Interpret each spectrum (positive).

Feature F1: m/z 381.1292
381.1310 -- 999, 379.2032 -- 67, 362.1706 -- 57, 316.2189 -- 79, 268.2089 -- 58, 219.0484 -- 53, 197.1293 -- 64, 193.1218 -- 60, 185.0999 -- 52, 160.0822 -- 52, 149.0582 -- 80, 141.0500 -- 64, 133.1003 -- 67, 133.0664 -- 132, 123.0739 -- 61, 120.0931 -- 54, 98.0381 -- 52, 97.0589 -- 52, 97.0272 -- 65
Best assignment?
Ion formula probably C20H22NaO6+. A better scan would help confirm this. tR 382 s.

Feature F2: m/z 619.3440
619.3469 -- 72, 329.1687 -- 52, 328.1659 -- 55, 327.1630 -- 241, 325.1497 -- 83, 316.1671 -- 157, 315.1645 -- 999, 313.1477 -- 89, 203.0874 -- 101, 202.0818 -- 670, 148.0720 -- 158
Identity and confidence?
[M+Na]+ of C33H48N4O6, probably Stercobilinogen, CCC1C(=O)NC(Cc2[nH]c(Cc3[nH]c(CC4NC(=O)C(C)C4CC)c(C)c3CCC(=O)O)c(CCC(=O)O)c2C)C1C. Estimated probability 0.75. tR 344 s.
Possible structures for C33H48N4O6 [M+Na]+ (probability): 75% Stercobilinogen, CCC1C(=O)NC(Cc2[nH]c(Cc3[nH]c(CC4NC(=O)C(C)C4CC)c(C)c3CCC(=O)O)c(CCC(=O)O)c2C)C1C | 25% not listed

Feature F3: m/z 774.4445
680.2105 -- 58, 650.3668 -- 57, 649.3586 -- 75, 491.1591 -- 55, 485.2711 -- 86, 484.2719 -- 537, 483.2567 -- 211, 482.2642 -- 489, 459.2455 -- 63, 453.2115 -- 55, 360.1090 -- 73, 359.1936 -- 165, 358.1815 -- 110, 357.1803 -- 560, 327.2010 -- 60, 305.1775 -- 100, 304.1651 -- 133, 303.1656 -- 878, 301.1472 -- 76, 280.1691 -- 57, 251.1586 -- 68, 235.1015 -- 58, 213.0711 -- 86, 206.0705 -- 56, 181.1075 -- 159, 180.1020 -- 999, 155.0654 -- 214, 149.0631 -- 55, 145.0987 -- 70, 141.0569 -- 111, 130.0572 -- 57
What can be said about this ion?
Ion formula probably C43H60N5O8+. Estimated probability 0.60. tR 332 s.
Peak assignments: 155.0654: C3H11N2O5+ | 180.1020: C10H14NO2+ | 206.0705: C13H8N3+ | 213.0711: C5H13N2O7+ | 235.1015: C7H15N4O5+ | 251.1586: C10H23N2O5+ | 280.1691: C19H22NO+ | 301.1472: C12H21N4O5+ | 303.1656: C12H23N4O5+ | 305.1775: C12H25N4O5+ | 359.1936: C20H27N2O4+ | 483.2567: C26H35N4O5+ | 484.2719: C22H38N5O7+ | 485.2711: C26H37N4O5+ | 650.3668: C38H52NO8+

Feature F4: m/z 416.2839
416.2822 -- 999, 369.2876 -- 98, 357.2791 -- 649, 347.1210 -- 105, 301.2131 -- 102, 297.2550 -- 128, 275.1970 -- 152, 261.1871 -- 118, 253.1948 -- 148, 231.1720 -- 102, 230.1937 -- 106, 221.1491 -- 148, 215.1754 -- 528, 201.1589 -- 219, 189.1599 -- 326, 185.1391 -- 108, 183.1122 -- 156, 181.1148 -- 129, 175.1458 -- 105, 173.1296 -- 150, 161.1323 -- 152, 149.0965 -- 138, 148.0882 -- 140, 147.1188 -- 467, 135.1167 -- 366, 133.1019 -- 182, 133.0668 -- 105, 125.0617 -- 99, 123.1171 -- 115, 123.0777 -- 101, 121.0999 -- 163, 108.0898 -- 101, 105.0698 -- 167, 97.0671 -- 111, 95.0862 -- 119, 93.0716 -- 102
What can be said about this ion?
Fragments with one fitting formula: 161.1323 C12H17+, 135.1167 C10H15+, 123.1171 C9H15+, 105.0698 C8H9+. tR 377 s.

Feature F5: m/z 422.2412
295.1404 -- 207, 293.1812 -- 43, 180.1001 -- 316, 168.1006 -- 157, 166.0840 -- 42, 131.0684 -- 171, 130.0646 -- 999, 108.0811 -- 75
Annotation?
Ion formula probably C25H32N3O3+. Estimated probability 0.59. tR 328 s.
Peak assignments: 108.0811: C7H10N+ | 130.0646: C9H8N+ | 166.0840: C9H12NO2+ | 168.1006: C9H14NO2+ | 180.1001: C10H14NO2+ | 295.1404: C18H19N2O2+

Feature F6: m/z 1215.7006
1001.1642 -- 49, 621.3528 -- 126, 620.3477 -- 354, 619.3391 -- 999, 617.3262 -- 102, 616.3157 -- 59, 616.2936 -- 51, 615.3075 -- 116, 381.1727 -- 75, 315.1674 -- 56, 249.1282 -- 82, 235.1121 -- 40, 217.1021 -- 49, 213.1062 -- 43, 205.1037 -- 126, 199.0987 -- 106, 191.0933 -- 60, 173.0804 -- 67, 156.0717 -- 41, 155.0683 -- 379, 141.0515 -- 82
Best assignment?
Ion formula probably C66H96N8NaO12+. Another ion of the same compound would help confirm this. Some main peaks are unassigned, so the spectrum may be mixed. tR 345 s.

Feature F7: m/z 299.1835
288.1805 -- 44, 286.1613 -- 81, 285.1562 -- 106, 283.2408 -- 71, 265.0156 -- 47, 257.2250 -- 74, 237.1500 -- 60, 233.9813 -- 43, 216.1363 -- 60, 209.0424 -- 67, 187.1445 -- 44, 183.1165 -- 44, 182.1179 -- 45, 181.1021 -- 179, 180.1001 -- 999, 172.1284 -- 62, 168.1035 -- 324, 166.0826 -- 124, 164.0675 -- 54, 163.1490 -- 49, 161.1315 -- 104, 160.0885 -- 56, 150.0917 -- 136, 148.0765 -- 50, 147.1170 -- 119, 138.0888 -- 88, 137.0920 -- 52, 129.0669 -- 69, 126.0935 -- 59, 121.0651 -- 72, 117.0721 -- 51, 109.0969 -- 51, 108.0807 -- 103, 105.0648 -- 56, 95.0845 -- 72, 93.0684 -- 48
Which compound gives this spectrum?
Ion formula probably C16H27O5+. tR 345 s.

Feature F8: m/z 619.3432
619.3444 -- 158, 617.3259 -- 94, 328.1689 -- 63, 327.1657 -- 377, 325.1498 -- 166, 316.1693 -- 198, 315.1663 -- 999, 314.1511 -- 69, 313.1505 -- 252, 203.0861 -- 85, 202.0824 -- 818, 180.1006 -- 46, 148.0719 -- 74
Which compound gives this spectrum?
[M+Na]+ of C33H48N4O6, probably Stercobilinogen, CCC1C(=O)NC(Cc2[nH]c(Cc3[nH]c(CC4NC(=O)C(C)C4CC)c(C)c3CCC(=O)O)c(CCC(=O)O)c2C)C1C. Estimated probability 0.75. tR 341 s.
Possible structures for C33H48N4O6 [M+Na]+ (probability): 75% Stercobilinogen, CCC1C(=O)NC(Cc2[nH]c(Cc3[nH]c(CC4NC(=O)C(C)C4CC)c(C)c3CCC(=O)O)c(CCC(=O)O)c2C)C1C | 25% not listed
Peak assignments: 180.1006: C10H14NO2+ | 619.3444: C33H48N4NaO6+ precursor

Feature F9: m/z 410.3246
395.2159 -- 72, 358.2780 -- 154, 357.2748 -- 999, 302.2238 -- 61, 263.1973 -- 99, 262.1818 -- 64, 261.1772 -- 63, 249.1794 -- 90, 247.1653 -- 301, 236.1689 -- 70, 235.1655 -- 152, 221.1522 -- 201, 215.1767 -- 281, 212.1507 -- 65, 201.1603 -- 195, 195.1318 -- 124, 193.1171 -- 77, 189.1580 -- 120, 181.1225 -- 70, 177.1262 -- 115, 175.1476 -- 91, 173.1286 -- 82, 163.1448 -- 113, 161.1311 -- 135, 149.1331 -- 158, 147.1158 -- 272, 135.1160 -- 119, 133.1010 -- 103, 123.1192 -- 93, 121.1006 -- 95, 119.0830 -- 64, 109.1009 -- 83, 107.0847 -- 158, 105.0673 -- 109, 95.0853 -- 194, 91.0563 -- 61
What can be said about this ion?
[M+NH4]+ of C24H40O4; probably Deoxycholic acid, CC(CCC(=O)O)C1CCC2C3CCC4CC(O)CCC4(C)C3CC(O)C12C or a near isomer. Likely class: Steroids and steroid derivatives. Estimated probability 0.81. tR 377 s.
Possible structures for C24H40O4 [M+NH4]+ (probability): 39% Deoxycholic acid, CC(CCC(=O)O)C1CCC2C3CCC4CC(O)CCC4(C)C3CC(O)C12C | 8% Hyodeoxycholic acid, CC(CCC(=O)O)C1CCC2C3CC(O)C4CC(O)CCC4(C)C3CCC12C | 8% ChenoDeoxyCholic acid, CC(CCC(=O)O)C1CCC2C3C(O)CC4CC(O)CCC4(C)C3CCC12C | 4% CC(CCC(=O)O)C1CCC2C3CCC4CC(O)CCC4(C)C3C(O)CC12C | 4% 11beta,12beta-Dihydroxy-5beta-cholan-24-oic Acid, CC(CCC(=O)O)C1CCC2C3CCC4CCCCC4(C)C3C(O)C(O)C12C | 37% not listed
Peak assignments: 95.0853: C7H11+ | 107.0847: C8H11+ | 109.1009: C8H13+ | 121.1006: C9H13+ | 133.1010: C10H13+ | 135.1160: C10H15+ | 147.1158: C11H15+ | 161.1311: C12H17+ | 175.1476: C13H19+ | 177.1262: C12H17O+ | 181.1225: C11H17O2+ | 215.1767: C16H23+ | 221.1522: C14H21O2+ | 263.1973: C17H27O2+ | 357.2748: C24H37O2+ (loss of 2 H2O + NH3)

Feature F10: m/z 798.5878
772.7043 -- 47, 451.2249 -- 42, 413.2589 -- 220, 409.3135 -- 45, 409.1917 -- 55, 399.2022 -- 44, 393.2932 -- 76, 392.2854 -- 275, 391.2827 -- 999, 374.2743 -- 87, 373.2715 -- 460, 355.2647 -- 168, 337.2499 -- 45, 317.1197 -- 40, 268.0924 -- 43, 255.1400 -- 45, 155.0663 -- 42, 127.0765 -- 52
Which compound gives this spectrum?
Ion formula probably C48H80NO8+. Another ion of the same compound would help confirm this. Estimated probability 0.53. tR 358 s.
Peak assignments: 317.1197: C14H21O8+ | 337.2499: C24H33O+ | 373.2715: C24H37O3+ | 391.2827: C24H39O4+ | 409.3135: C21H45O7+

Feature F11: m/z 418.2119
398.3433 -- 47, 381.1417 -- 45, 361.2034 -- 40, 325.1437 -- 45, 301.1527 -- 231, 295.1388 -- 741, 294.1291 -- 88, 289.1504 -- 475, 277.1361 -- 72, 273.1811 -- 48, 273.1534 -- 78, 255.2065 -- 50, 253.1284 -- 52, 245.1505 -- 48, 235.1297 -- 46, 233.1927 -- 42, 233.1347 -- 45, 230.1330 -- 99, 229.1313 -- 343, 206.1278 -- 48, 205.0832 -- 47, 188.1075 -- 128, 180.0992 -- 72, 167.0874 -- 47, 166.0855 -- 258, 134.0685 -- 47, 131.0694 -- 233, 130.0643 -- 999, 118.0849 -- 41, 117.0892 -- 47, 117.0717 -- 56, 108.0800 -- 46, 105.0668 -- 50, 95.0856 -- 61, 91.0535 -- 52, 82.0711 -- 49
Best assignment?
Ion C25H28N3O3+, likely [M+H]+ of C25H27N3O3; structure open. A better scan would help confirm this. Estimated probability 0.82. tR 326 s.
Peak assignments: 91.0535: C7H7+ | 95.0856: C7H11+ | 108.0800: C7H10N+ | 118.0849: C5H12NO2+ | 130.0643: C9H8N+ | 166.0855: C9H12NO2+ | 206.1278: C11H16N3O+ | 229.1313: C14H17N2O+ | 301.1527: C17H21N2O3+

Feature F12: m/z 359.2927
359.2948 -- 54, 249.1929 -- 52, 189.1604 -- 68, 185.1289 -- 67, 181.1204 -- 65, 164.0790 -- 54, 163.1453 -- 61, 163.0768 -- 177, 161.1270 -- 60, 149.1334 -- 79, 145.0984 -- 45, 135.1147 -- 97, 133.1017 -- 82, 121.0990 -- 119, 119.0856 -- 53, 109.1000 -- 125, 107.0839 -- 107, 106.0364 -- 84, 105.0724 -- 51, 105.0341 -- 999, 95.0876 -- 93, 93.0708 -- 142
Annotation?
Composition C24H39O2+; not identified further. A better scan would help confirm this. Estimated probability 0.98. tR 428 s.
Peak assignments: 105.0341: C7H5O+ | 107.0839: C8H11+ | 109.1000: C8H13+ | 119.0856: C9H11+ | 135.1147: C10H15+ | 181.1204: C11H17O2+ | 359.2948: C24H39O2+ precursor

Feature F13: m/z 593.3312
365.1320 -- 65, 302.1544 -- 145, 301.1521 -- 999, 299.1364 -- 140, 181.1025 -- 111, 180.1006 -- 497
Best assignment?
Ion C33H45N4O6+, likely [M+H]+ of C33H44N4O6; structure open. Likely class: Tetrapyrroles and derivatives. A better scan would help confirm this. Estimated probability 0.92. tR 427 s.
Possible structures for C33H44N4O6 [M+H]+ (probability): 30% CCC1=C(C)C(Cc2[nH]c(Cc3[nH]c(CC4NC(=O)C(C)C4CC)c(C)c3CCC(=O)O)c(CCC(=O)O)c2C)=NC1=O | 5% CCC1=C(C)C(Cc2[nH]c(Cc3[nH]c(CC4NC(=O)C(CC)=C4C)c(C)c3CCC(=O)O)c(CCC(=O)O)c2C)NC1=O | 65% not listed
Peak assignments: 180.1006: C10H14NO2+ | 299.1364: C17H19N2O3+ | 301.1521: C17H21N2O3+

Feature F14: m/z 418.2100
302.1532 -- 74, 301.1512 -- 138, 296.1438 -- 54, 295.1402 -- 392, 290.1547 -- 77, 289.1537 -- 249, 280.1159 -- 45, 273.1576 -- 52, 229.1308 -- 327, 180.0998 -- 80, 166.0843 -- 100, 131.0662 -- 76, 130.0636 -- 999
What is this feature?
Ion C25H28N3O3+, likely [M+H]+ of C25H27N3O3; structure open. Estimated probability 0.84. tR 325 s.
Peak assignments: 130.0636: C9H8N+ | 166.0843: C9H12NO2+ | 180.0998: C10H14NO2+ | 229.1308: C14H17N2O+ | 273.1576: C16H21N2O2+ | 289.1537: C16H21N2O3+ | 295.1402: C18H19N2O2+ | 301.1512: C17H21N2O3+ | 302.1532: C21H20NO+

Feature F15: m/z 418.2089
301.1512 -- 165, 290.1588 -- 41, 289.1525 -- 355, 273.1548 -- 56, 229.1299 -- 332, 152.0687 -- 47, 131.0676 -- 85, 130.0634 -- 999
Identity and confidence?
Ion C25H28N3O3+, likely [M+H]+ of C25H27N3O3; structure open. Estimated probability 0.88. tR 344 s.
Peak assignments: 130.0634: C9H8N+ | 152.0687: C8H10NO2+ | 289.1525: C16H21N2O3+ | 301.1512: C17H21N2O3+

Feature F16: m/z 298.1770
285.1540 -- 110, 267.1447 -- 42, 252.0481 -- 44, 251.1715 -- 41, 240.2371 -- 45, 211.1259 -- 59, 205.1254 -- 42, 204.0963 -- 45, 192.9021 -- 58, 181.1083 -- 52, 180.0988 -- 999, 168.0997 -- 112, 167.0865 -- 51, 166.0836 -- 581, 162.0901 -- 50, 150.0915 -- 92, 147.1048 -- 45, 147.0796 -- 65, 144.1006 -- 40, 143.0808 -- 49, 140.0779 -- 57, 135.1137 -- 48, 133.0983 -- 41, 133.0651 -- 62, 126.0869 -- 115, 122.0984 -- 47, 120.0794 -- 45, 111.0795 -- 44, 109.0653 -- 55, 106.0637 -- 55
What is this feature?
Fragments with one fitting formula: 150.0915 C9H12NO+, 109.0653 C7H9O+. tR 339 s.

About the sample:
Listed for the study as a whole: Homo sapiens, Bacteria
Instrument: Orbitrap Fusion
Preparation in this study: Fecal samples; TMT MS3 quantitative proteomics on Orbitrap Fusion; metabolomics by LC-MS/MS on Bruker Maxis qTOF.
Study design: Fecal samples from patients with ulcerative colitis of varying endoscopic severity were profiled by metabolomics and TMT metaproteomics. The design compares severity groups (UC 1 to 5) based on clinical endoscopic scores.
Study: UC Severity Multiomics MSV000082094
Repository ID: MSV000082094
